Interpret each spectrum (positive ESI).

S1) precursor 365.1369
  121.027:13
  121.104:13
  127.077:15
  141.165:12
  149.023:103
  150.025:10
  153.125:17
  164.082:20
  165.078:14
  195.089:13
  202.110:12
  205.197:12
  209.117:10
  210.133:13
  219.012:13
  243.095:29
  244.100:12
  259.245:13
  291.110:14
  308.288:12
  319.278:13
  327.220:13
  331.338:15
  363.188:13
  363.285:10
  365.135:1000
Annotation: Ion formula probably C20H22NaO5+. This ion alone may not settle the call. Retention 8.1 min.

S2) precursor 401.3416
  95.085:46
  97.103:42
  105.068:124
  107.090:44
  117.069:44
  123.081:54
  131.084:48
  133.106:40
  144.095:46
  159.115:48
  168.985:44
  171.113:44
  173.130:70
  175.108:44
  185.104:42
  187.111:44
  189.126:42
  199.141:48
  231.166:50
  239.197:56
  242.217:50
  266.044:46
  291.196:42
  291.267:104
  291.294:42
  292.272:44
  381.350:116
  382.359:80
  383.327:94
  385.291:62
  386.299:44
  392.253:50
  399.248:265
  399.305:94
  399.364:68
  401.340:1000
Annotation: Ion formula probably C27H45O2+. Retention 8.2 min.

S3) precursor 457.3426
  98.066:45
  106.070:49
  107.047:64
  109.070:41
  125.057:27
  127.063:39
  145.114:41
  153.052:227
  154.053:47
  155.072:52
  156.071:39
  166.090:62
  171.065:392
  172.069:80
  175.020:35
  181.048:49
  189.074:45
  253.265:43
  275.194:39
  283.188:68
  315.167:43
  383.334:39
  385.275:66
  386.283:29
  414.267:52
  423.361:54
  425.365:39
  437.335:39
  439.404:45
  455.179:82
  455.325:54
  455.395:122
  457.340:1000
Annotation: Ion formula probably C24H51NaO4P+. This ion alone may not settle the call. Retention 8.4 min.

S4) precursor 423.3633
  95.085:95 <C7H11+>
  107.084:171 <C8H11+>
  109.099:104 <C8H13+>
  119.086:145 <C9H11+>
  121.100:85 <C9H13+>
  123.116:81 <C9H15+>
  133.098:146
  147.116:107 <C11H15+>
  149.131:124 <C11H17+>
  159.118:57
  161.132:56 <C12H17+>
  165.132:61
  175.147:56 <C13H19+>
  177.163:85 <C13H21+>
  191.177:74 <C14H23+>
  193.156:95 <C13H21O+>
  203.176:72 <C15H23+>
  205.159:112 <C14H21O+>
  205.193:76 <C15H25+>
  207.171:57 <C14H23O+>
  217.193:157 <C16H25+>
  219.172:112 <C15H23O+>
  219.212:79
  231.173:64 <C16H23O+>
  231.208:141 <C17H27+>
  245.187:94 <C17H25O+>
  245.228:64
  259.203:90 <C18H27O+>
  259.240:80 <C19H31+>
  271.237:80
  285.222:119 <C20H29O+>
  285.253:81 <C21H33+>
  327.266:1000 <C23H35O+>
  328.271:201
  339.265:225 <C24H35O+>
  423.359:581 <C30H47O+ precursor>
Annotation: Ion formula probably C30H47O+. This scan alone may not settle the call. Retention 8.5 min.

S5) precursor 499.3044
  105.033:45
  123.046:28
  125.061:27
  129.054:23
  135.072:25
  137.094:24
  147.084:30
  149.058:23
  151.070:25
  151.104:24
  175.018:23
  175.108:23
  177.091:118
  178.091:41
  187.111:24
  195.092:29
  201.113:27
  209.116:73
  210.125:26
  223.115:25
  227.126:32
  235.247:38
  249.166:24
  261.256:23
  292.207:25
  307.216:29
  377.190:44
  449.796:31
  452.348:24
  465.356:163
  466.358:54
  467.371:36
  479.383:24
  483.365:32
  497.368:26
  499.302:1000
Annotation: The ion is C28H44NaO6+. This ion alone may not settle the call. Retention 8.2 min.

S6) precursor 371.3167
  101.058:221 <C5H9O2+>
  111.043:338 <C6H7O2+>
  113.132:57 <C8H17+>
  127.039:57 <C6H7O3+>
  129.054:1000 <C6H9O3+>
  130.057:136
  133.003:44
  147.066:360 <C6H11O4+>
  148.070:46
  150.101:42
  175.142:50
  241.177:94 <C14H25O3+>
  242.176:72
  259.192:37
  260.190:46
  261.205:53 <C14H29O4+>
  291.188:46
  293.245:46 <C19H33O2+>
  299.264:53
  352.270:46
  369.277:48
Annotation: Tentatively Di(2-ethylhexyl) adipate, CCCCC(CC)COC(=O)CCCCC(=O)OCC(CC)CCCC (C22H42O4, [M+H]+). Likely class: Fatty Acyls. Retention 8.5 min.
Chance of each structure for C22H42O4 [M+H]+: Di(2-ethylhexyl) adipate, CCCCC(CC)COC(=O)CCCCC(=O)OCC(CC)CCCC (70%); bis(2,2,4-trimethylpentyl) hexanedioate, CC(C)CC(C)(C)COC(=O)CCCCC(=O)OCC(C)(C)CC(C)C (5%); Dioctyl adipate, CCCCCCCCOC(=O)CCCCC(=O)OCCCCCCCC (4%); something else (21%)

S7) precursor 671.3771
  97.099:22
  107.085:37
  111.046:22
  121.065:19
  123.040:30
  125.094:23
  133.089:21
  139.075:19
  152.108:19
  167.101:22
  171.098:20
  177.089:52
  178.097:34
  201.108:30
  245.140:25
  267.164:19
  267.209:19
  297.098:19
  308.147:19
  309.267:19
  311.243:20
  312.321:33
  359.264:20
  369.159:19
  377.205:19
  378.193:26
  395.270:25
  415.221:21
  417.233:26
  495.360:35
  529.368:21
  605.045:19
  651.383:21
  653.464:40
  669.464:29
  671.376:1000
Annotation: Ion formula probably C36H56NaO10+. This ion alone may not settle the call. Retention 8.2 min.

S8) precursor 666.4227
  105.032:209 <C7H5O+>
  109.102:77 <C8H13+>
  111.044:78 <C6H7O2+>
  129.056:141
  139.078:37
  143.106:43 <C8H15O2+>
  145.102:38
  159.909:40
  177.090:1000 <C11H13O2+>
  178.093:112
  201.109:54 <C10H17O4+>
  215.129:40
  234.181:37
  264.169:38
  281.216:38
  291.076:46
  309.277:43 <C20H37O2+>
  327.252:433 <C19H35O4+>
  328.256:190
  344.219:37
  377.194:331 <C21H29O6+>
  378.202:135
  395.203:61 <C21H31O7+>
  432.232:41
  455.298:46 <C25H43O7+>
  458.304:38
  473.304:49 <C25H45O8+>
  473.348:38
  523.253:51 <C27H39O10+>
  527.350:136 <C29H51O8+>
  528.359:71
  564.380:49 <C32H54NO7+>
  649.395:135 <C36H57O10+>
  650.401:97
  663.469:44
  666.421:250 <C36H60NO10+ precursor>
Annotation: Ion C36H60NO10+, likely [M+NH4]+ of C36H56O10; structure open. Retention 8.2 min.

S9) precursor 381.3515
  92.054:40
  95.048:36
  99.118:82
  111.117:40 <C8H15+>
  118.073:37
  119.085:58 <C9H11+>
  125.135:82
  131.083:51 <C10H11+>
  133.100:60 <C10H13+>
  141.162:928 <C10H21+>
  142.165:153
  143.082:36
  145.027:39
  145.102:45 <C11H13+>
  146.104:63
  159.114:133 <C12H15+>
  160.116:42
  161.130:49
  173.132:88 <C13H17+>
  197.127:36
  213.161:40 <C16H21+>
  223.145:270
  224.147:55
  233.224:43 <C17H29+>
  242.193:63
  255.205:37
  261.256:54 <C19H33+>
  273.264:52
  285.273:36
  287.272:48 <C21H35+>
  297.115:39
  311.278:45
  363.298:84
  364.307:39
  379.343:55
  381.350:1000
Annotation: Ion formula probably C28H45+. This scan alone may not settle the call. Retention 8.2 min.

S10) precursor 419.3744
  101.061:62
  105.031:119
  105.071:62
  112.113:62
  113.134:71 <C8H17+>
  116.135:65
  127.146:65 <C9H19+>
  133.085:210
  134.096:85
  139.017:60
  139.143:65
  149.022:60
  151.096:108 <C6H15O4+>
  155.044:57
  169.194:62 <C12H25+>
  171.135:111
  177.110:290
  178.112:94
  185.126:62
  195.121:1000 <C8H19O5+>
  196.120:57
  206.975:57
  226.262:60
  235.238:57
  251.045:105
  273.167:91
  315.167:62
  325.281:57
  331.320:57 <C20H43O3+>
  334.707:62
  337.199:62
  401.218:219
  401.328:108
  402.220:77
  417.184:344
  419.374:906 <C24H51O5+ precursor>
Annotation: Ion C24H51O5+, likely [M+H]+ of C24H50O5; structure open. Retention 8.1 min.
Chance of each structure for C24H50O5 [M+H]+: 2-[2-[2-(2-hexadecoxyethoxy)ethoxy]ethoxy]ethanol, CCCCCCCCCCCCCCCCOCCOCCOCCOCCO (38%); CCCCCCC(CCC(CC)CCCC)OCCOCCOCCOCCO (5%); 2-[2-[2-(2-hexadecan-6-yloxyethoxy)ethoxy]ethoxy]ethanol, CCCCCCCCCCC(CCCCC)OCCOCCOCCOCCO (5%); 2-[2-[2-(2-hexadecan-5-yloxyethoxy)ethoxy]ethoxy]ethanol, CCCCCCCCCCCC(CCCC)OCCOCCOCCOCCO (5%); something else (47%)

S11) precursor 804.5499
  101.057:174
  111.044:305 <C6H7O2+>
  129.053:240 <C6H9O3+>
  130.055:72
  179.106:118 <C11H15O2+>
  197.118:74 <C11H17O3+>
  201.115:92
  215.127:331 <C11H19O4+>
  216.128:68
  301.202:189
  341.268:224 <C20H37O4+>
  342.272:155
  365.134:165
  366.135:120
  429.246:323 <C22H37O8+>
  430.247:118
  459.320:320
  460.324:128
  469.241:63
  486.297:72
  509.301:89
  515.321:104 <C27H47O9+>
  537.293:70 <C25H45O12+>
  555.385:288 <C31H55O8+>
  573.389:74
  577.363:74
  643.360:200
  644.378:116
  683.370:65
  701.437:105 <C37H65O12+>
  769.502:146 <C42H73O12+>
  770.518:96
  787.515:686 <C42H75O13+>
  788.519:207
  789.523:61
  804.545:1000 <C42H78NO13+ precursor>
Annotation: Ion formula probably C42H78NO13+. Retention 8.1 min.

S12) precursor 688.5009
  97.100:99 <C7H13+>
  101.093:53
  107.085:80 <C8H11+>
  125.095:260 <C8H13O+>
  126.098:67
  135.080:50 <C9H11O+>
  153.087:52
  171.102:110 <C9H15O3+>
  189.112:85 <C9H17O4+>
  216.218:39
  227.126:1000 <C12H19O4+>
  228.127:102
  244.164:36
  245.133:73 <C19H17+>
  325.201:70 <C18H29O5+>
  397.220:765
  398.222:238
  399.231:57
  415.231:887 <C21H35O8+>
  416.232:261
  417.237:94
  483.367:645 <C28H51O6+>
  484.369:259
  485.376:99 <C28H53O6+>
  486.359:37
  501.381:38
  653.459:605 <C37H65O9+>
  653.589:36
  654.465:201
  655.468:94
  671.473:117 <C37H67O10+>
  672.487:32
  685.388:299
  685.527:36
  686.395:107
  688.500:84 <C37H70NO10+ precursor>
Annotation: Ion formula probably C37H70NO10+. Retention 8.3 min.

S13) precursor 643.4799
  105.069:97 <C8H9+>
  107.051:105
  119.087:105 <C9H11+>
  120.052:97
  133.061:97
  147.115:168 <C11H15+>
  174.125:101
  179.108:97
  188.141:168
  189.127:185 <C13H17O+>
  190.131:164
  207.134:252
  208.141:151
  216.134:177
  217.124:113 <C14H17O2+>
  234.148:206
  235.128:160
  244.131:156
  271.163:109
  280.154:1000
  281.158:185
  298.162:424
  299.169:97 <C12H27O8+>
  313.274:143 <C19H37O3+>
  325.155:101
  340.174:819
  341.171:160 <C21H25O4+>
  392.287:231
  425.374:126
  452.294:240
  453.362:139
  468.377:122
  474.288:97
  482.413:101
  610.402:109
  641.447:172
Annotation: Ion formula probably C36H67O9+. This scan alone may not settle the call. Retention 8.4 min.

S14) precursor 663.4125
  101.058:75 <C5H9O2+>
  105.034:149 <C7H5O+>
  106.038:22
  111.044:97 <C6H7O2+>
  112.046:38
  121.067:27
  123.046:75
  129.050:39
  131.077:26
  177.090:1000 <C11H13O2+>
  178.092:142
  185.134:29
  201.110:29
  309.277:41 <C20H37O2+>
  313.270:27
  329.156:33
  341.265:750 <C20H37O4+>
  342.268:199
  364.168:35
  365.132:30
  377.194:529 <C21H29O6+>
  378.198:119
  391.208:53 <C22H31O6+>
  401.213:61 <C20H33O8+>
  469.794:26
  472.383:22
  480.755:22
  505.243:69 <C27H37O9+>
  536.330:22
  541.374:125 <C30H53O8+>
  542.373:49
  626.467:27
  647.454:26
  660.417:28
  661.397:28
  661.455:24
Annotation: Ion formula probably C37H59O10+. This ion alone may not settle the call. Retention 8.3 min.

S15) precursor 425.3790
  105.069:109 <C8H9+>
  107.084:168 <C8H11+>
  109.100:178 <C8H13+>
  121.100:76 <C9H13+>
  123.115:74 <C9H15+>
  131.084:73 <C10H11+>
  133.099:172 <C10H13+>
  135.116:108 <C10H15+>
  137.132:81 <C10H17+>
  145.100:88 <C11H13+>
  149.130:88 <C11H17+>
  161.132:104 <C12H17+>
  163.146:101 <C12H19+>
  189.163:133 <C14H21+>
  191.178:106 <C14H23+>
  203.181:92
  205.193:278 <C15H25+>
  207.173:271 <C14H23O+>
  217.194:196 <C16H25+>
  219.210:159 <C16H27+>
  221.190:114 <C15H25O+>
  229.190:91
  231.210:140 <C17H27+>
  243.209:92 <C18H27+>
  245.230:182
  257.223:82 <C19H29+>
  261.221:100 <C18H29O+>
  271.240:120 <C20H31+>
  329.284:165 <C23H37O+>
  330.291:82
  385.282:912
  386.284:125
  407.365:360 <C30H47+>
  408.368:200
  423.198:132
  425.376:1000 <C30H49O+ precursor>
Annotation: The ion is C30H49O+. Retention 8.3 min.
Chance of each structure for C30H48O [M+H]+: 13(18)-Oleanen-3-one, CC1(C)CCC2(C)CCC3(C)C(=C2C1)CCC1C2(C)CCC(=O)C(C)(C)C2CCC13C (8%); Urs-12-en-3-one, CC1CCC2(C)CCC3(C)C(=CCC4C5(C)CCC(=O)C(C)(C)C5CCC43C)C2C1C (4%); something else (88%)

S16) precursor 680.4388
  105.031:194 <C7H5O+>
  111.043:95 <C6H7O2+>
  123.044:57 <C7H7O2+>
  177.090:1000 <C11H13O2+>
  178.092:146
  179.092:41
  201.112:81 <C10H17O4+>
  202.112:38
  239.127:47 <C13H19O4+>
  269.210:41 <C16H29O3+>
  321.110:64 <C20H17O4+>
  337.099:56
  339.250:40 <C20H35O4+>
  341.267:531 <C20H37O4+>
  342.269:133
  365.136:165 <C22H21O5+>
  366.138:34
  377.195:438 <C21H29O6+>
  378.197:78
  379.195:41 <C17H31O9+>
  385.284:73
  487.316:39
  505.240:56
  523.256:50 <C27H39O10+>
  541.372:165 <C30H53O8+>
  542.377:66
  565.373:34
  598.487:88
  599.504:46
  603.442:74
  604.438:38
  663.410:171 <C37H59O10+>
  664.412:98
  666.425:38
  677.422:97
  680.434:325 <C37H62NO10+ precursor>
Annotation: Ion C37H62NO10+, likely [M+NH4]+ of C37H58O10; structure open. Retention 8.3 min.

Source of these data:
Source: Homo sapiens
Acquired on: maXis
Study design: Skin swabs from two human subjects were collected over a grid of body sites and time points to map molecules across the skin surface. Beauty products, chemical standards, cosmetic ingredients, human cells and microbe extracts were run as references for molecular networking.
Material: skin swab
Project: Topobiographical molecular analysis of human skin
